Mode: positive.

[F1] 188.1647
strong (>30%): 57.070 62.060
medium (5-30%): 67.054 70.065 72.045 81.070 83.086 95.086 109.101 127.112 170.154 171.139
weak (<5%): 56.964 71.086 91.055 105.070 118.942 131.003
Tentatively NAE 8:0, CCCCCCCC(=O)NCCO (C10H21NO2, [M+H]+). Eluted at 793 s.
Chance of each structure for C10H21NO2 [M+H]+: NAE 8:0, CCCCCCCC(=O)NCCO (0.62); other (0.38)
Peak assignments: m/z 171.139 C10H19O2+; m/z 170.154 C10H20NO+; m/z 127.112 C8H15O+; m/z 109.101 C8H13+; m/z 95.086 C7H11+; m/z 91.055 C7H7+; m/z 83.086 C6H11+; m/z 81.070 C6H9+; m/z 72.045 C3H6NO+; m/z 71.086 C5H11+; m/z 70.065 C4H8N+; m/z 67.054 C5H7+; m/z 62.060 C2H8NO+; m/z 57.070 C4H9+

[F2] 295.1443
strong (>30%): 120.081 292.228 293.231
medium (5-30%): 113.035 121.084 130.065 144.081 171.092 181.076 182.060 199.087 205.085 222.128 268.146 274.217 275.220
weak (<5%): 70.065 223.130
Ion formula probably C18H19N2O2+. Eluted at 756 s.
Peak assignments: m/z 222.128 C16H16N+; m/z 199.087 C12H11N2O+; m/z 182.060 C12H8NO+; m/z 181.076 C12H9N2+; m/z 171.092 C11H11N2+; m/z 144.081 C10H10N+; m/z 130.065 C9H8N+; m/z 120.081 C8H10N+; m/z 113.035 C4H5N2O2+; m/z 70.065 C4H8N+

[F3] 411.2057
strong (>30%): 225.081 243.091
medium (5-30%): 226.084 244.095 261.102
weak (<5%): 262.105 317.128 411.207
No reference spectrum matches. Tentative formulas, best first: C18H37O6P2+ (92% of fragment height). Eluted at 801 s.

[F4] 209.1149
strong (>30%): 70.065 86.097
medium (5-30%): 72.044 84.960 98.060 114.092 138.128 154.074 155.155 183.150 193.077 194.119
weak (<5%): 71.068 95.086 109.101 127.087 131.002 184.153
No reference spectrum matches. No formula scored well. Low-mass fragments fit 114.092 C6H12NO+, 86.097 C5H12N+, 72.044 C3H6NO+, 70.065 C4H8N+. Often a marker: 86.097 (leucine or isoleucine immonium), 70.065 (proline immonium); isomers are possible. Eluted at 796 s.

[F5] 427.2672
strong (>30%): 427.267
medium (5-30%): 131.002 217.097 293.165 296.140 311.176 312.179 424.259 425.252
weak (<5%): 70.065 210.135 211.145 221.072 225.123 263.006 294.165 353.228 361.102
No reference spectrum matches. No formula scored well. Low-mass fragments fit 70.065 C4H8N+. Eluted at 786 s.

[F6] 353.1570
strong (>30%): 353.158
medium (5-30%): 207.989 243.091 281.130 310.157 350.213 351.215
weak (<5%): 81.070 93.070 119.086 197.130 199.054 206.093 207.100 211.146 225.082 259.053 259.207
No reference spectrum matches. No formula scored well. Mass differences fit C6H10O4 to 207.100. Low-mass fragments fit 119.086 C9H11+, 93.070 C7H9+, 81.070 C6H9+. Eluted at 808 s.

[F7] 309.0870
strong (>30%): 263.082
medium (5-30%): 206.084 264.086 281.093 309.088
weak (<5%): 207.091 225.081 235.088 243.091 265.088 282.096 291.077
[M+H]+ of C17H12N2O4, probably Flazin, O=C(O)c1cc2c([nH]c3ccccc32)c(-c2ccc(CO)o2)n1. Likely class: Harmala alkaloids. Eluted at 802 s.
Chance of each structure for C17H12N2O4 [M+H]+: Flazin, O=C(O)c1cc2c([nH]c3ccccc32)c(-c2ccc(CO)o2)n1 (0.80); other (0.20)
Peak assignments: m/z 309.088 precursor; m/z 281.093 C16H13N2O3+; m/z 263.082 C16H11N2O2+

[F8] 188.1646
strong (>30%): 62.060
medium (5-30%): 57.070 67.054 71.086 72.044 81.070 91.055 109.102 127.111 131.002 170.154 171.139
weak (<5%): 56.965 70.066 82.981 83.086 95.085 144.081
Tentatively NAE 8:0, CCCCCCCC(=O)NCCO (C10H21NO2, [M+H]+). Eluted at 791 s.
Chance of each structure for C10H21NO2 [M+H]+: NAE 8:0, CCCCCCCC(=O)NCCO (0.63); other (0.37)
Peak assignments: m/z 171.139 C10H19O2+; m/z 170.154 C10H20NO+; m/z 127.111 C8H15O+; m/z 109.102 C8H13+; m/z 91.055 C7H7+; m/z 81.070 C6H9+; m/z 72.044 C3H6NO+; m/z 71.086 C5H11+; m/z 70.066 C4H8N+; m/z 67.054 C5H7+; m/z 62.060 C2H8NO+; m/z 57.070 C4H9+

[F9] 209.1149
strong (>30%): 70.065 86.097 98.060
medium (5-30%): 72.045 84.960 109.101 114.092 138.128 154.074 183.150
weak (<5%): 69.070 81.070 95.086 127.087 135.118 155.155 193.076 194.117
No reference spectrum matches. No formula scored well. Low-mass fragments fit 114.092 C6H12NO+, 109.101 C8H13+, 86.097 C5H12N+, 72.045 C3H6NO+, 70.065 C4H8N+. Often a marker: 86.097 (leucine or isoleucine immonium), 70.065 (proline immonium); isomers are possible. Eluted at 797 s.

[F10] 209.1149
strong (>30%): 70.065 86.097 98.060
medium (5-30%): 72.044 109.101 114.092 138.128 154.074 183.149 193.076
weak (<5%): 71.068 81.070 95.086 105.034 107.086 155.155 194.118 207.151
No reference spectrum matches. No formula scored well. Low-mass fragments fit 114.092 C6H12NO+, 109.101 C8H13+, 86.097 C5H12N+, 72.044 C3H6NO+, 70.065 C4H8N+. Often a marker: 86.097 (leucine or isoleucine immonium), 70.065 (proline immonium); isomers are possible. Eluted at 800 s.

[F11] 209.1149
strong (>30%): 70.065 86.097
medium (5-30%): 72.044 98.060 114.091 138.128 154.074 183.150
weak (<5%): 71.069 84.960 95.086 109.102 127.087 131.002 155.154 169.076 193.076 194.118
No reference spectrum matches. No formula scored well. Low-mass fragments fit 114.091 C6H12NO+, 86.097 C5H12N+, 72.044 C3H6NO+, 70.065 C4H8N+. Often a marker: 86.097 (leucine or isoleucine immonium), 70.065 (proline immonium); isomers are possible. Eluted at 794 s.

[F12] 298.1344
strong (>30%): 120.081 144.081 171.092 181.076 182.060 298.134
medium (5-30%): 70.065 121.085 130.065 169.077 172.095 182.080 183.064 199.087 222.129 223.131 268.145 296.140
Ion formula probably C20H16N3+. This scan alone may not settle the call. Eluted at 759 s.
Chance of each structure for C20H15N3 [M+H]+: 1-(1H-indol-3-ylmethyl)-9H-pyrido[3,4-b]indole, c1ccc2c(Cc3nccc4c3[nH]c3ccccc34)c[nH]c2c1 (0.25); 3-[5-(1H-indol-3-yl)-1H-pyrrol-2-yl]-1H-indole, c1ccc2c(-c3ccc(-c4c[nH]c5ccccc45)[nH]3)c[nH]c2c1 (0.03); other (0.72)
Peak assignments: m/z 298.134 precursor; m/z 181.076 C12H9N2+; m/z 171.092 C11H11N2+; m/z 169.077 C11H9N2+; m/z 144.081 C10H10N+; m/z 130.065 C9H8N+; m/z 120.081 C8H10N+; m/z 70.065 C4H8N+

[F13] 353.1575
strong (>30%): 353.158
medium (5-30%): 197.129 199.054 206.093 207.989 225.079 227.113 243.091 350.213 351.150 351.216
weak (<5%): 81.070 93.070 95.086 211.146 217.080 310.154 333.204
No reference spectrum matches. No formula scored well. Low-mass fragments fit 95.086 C7H11+, 93.070 C7H9+, 81.070 C6H9+. Eluted at 807 s.

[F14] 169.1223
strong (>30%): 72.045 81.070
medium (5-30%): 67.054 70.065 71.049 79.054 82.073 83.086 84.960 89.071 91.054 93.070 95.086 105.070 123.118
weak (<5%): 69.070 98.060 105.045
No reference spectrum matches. No formula scored well. Low-mass fragments fit 123.118 C9H15+, 95.086 C7H11+, 93.070 C7H9+, 83.086 C6H11+, 81.070 C6H9+, 79.054 C6H7+, 67.054 C5H7+. Eluted at 799 s.

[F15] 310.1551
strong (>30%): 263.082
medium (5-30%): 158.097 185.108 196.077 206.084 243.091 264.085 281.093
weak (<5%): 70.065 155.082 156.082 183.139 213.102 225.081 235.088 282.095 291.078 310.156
C18H20N3O2+; most likely C18H19N3O2 as [M+H]+. No structure assigned. Much of the strong signal is not assigned to this ion. Eluted at 807 s.

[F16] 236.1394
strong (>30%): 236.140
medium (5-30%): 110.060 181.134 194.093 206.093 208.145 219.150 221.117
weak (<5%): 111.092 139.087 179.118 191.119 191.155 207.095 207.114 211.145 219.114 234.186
C12H18N3O2+; most likely C12H17N3O2 as [M+H]+. No structure assigned. Eluted at 742 s.
Peak assignments: m/z 236.140 precursor; m/z 221.117 C11H15N3O2+•; m/z 219.114 C12H15N2O2+; m/z 208.145 C11H18N3O+; m/z 207.114 C11H15N2O2+; m/z 206.093 C10H12N3O2+; m/z 194.093 C9H12N3O2+; m/z 191.119 C11H15N2O+; m/z 181.134 C10H17N2O+; m/z 179.118 C10H15N2O+; m/z 139.087 C7H11N2O+; m/z 111.092 C6H11N2+; m/z 110.060 C6H8NO+

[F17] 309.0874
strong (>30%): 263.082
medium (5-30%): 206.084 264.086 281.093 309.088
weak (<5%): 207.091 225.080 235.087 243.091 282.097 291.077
[M+H]+ of C17H12N2O4, probably Flazin, O=C(O)c1cc2c([nH]c3ccccc32)c(-c2ccc(CO)o2)n1. Eluted at 801 s.
Chance of each structure for C17H12N2O4 [M+H]+: Flazin, O=C(O)c1cc2c([nH]c3ccccc32)c(-c2ccc(CO)o2)n1 (0.81); other (0.19)
Peak assignments: m/z 309.088 precursor; m/z 281.093 C16H13N2O3+; m/z 263.082 C16H11N2O2+

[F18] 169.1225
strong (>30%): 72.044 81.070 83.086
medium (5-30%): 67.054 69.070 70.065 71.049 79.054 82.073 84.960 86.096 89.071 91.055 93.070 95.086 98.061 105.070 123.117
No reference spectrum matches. No formula scored well. Low-mass fragments fit 123.117 C9H15+, 98.061 C5H8NO+, 95.086 C7H11+, 93.070 C7H9+, 83.086 C6H11+, 81.070 C6H9+, 79.054 C6H7+, 69.070 C5H9+, 67.054 C5H7+. Eluted at 804 s.

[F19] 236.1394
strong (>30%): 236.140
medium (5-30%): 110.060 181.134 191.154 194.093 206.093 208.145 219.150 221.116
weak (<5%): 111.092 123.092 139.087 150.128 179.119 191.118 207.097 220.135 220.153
C12H18N3O2+; most likely C12H17N3O2 as [M+H]+. No structure assigned. Eluted at 749 s.
Peak assignments: m/z 236.140 precursor; m/z 221.116 C11H15N3O2+•; m/z 208.145 C11H18N3O+; m/z 206.093 C10H12N3O2+; m/z 194.093 C9H12N3O2+; m/z 191.118 C11H15N2O+; m/z 181.134 C10H17N2O+; m/z 179.119 C10H15N2O+; m/z 150.128 C10H16N+; m/z 139.087 C7H11N2O+; m/z 123.092 C7H11N2+; m/z 111.092 C6H11N2+; m/z 110.060 C6H8NO+

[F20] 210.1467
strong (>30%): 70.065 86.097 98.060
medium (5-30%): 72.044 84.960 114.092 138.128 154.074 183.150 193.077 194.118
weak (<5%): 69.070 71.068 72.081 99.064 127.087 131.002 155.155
C10H21NNaO2+; most likely C10H21NO2 as [M+Na]+. No structure assigned. This ion alone may not settle the call. Eluted at 792 s.
Peak assignments: m/z 138.128 C9H16N+; m/z 114.092 C6H12NO+; m/z 98.060 C5H8NO+; m/z 86.097 C5H12N+; m/z 72.044 C3H6NO+; m/z 70.065 C4H8N+

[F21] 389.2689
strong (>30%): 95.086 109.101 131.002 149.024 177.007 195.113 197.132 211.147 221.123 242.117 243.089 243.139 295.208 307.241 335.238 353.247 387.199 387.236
Ion formula probably C24H37O4+. Eluted at 810 s.

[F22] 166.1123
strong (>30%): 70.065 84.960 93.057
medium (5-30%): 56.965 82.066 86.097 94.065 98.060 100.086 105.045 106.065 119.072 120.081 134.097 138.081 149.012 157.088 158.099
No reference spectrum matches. No formula scored well. Mass differences fit C2H4 to 138.081. Low-mass fragments fit 134.097 C9H12N+, 120.081 C8H10N+, 106.065 C7H8N+, 86.097 C5H12N+. Eluted at 787 s.

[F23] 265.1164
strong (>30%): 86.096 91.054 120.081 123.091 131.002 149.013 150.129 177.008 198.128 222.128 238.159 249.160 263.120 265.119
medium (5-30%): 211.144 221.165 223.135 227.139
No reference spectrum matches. No formula scored well. Low-mass fragments fit 120.081 C8H10N+, 91.054 C7H7+, 86.096 C5H12N+. Often a marker: 120.081 (phenylalanine immonium), 91.054 (benzyl or tropylium), 86.096 (leucine or isoleucine immonium); isomers are possible. Eluted at 739 s.

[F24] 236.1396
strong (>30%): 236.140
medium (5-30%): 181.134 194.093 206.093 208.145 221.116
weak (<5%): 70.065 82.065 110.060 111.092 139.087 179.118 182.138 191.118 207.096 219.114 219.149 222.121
C12H18N3O2+; most likely C12H17N3O2 as [M+H]+. No structure assigned. Eluted at 745 s.
Peak assignments: m/z 236.140 precursor; m/z 221.116 C11H15N3O2+•; m/z 219.114 C12H15N2O2+; m/z 208.145 C11H18N3O+; m/z 206.093 C10H12N3O2+; m/z 194.093 C9H12N3O2+; m/z 191.118 C11H15N2O+; m/z 181.134 C10H17N2O+; m/z 179.118 C10H15N2O+; m/z 139.087 C7H11N2O+; m/z 111.092 C6H11N2+; m/z 110.060 C6H8NO+; m/z 82.065 C5H8N+; m/z 70.065 C4H8N+

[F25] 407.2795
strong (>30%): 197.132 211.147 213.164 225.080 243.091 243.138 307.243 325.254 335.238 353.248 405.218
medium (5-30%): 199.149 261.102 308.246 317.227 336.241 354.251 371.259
[M+H]+ of C24H38O5; probably 3-alpha-7-beta-12-keto, CC(CCC(=O)O)C1CCC2C3C(O)CC4CC(O)CCC4(C)C3CC(=O)C12C or a near isomer. Eluted at 808 s.
Chance of each structure for C24H38O5 [M+H]+: 3-alpha-7-beta-12-keto, CC(CCC(=O)O)C1CCC2C3C(O)CC4CC(O)CCC4(C)C3CC(=O)C12C (0.38); CC(CCC(=O)O)C1CC(=O)C2C3CCC4CC(O)CCC4(C)C3CC(O)C12C (0.03); other (0.59)
Peak assignments: m/z 371.259 C24H35O3+; m/z 353.248 C24H33O2+; m/z 335.238 C24H31O+; m/z 325.254 C23H33O+; m/z 317.227 C24H29+; m/z 307.243 C23H31+; m/z 213.164 C16H21+; m/z 199.149 C15H19+; m/z 197.132 C15H17+

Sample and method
Mass spectrometer: maXis
Preparation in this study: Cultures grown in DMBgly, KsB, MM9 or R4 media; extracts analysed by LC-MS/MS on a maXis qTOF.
Medium: KsB
Run type: medium control
Data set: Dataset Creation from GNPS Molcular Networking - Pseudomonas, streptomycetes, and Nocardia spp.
Tags: paired omics, Pseudomonas, Nocardia, Streptomycetes
MassIVE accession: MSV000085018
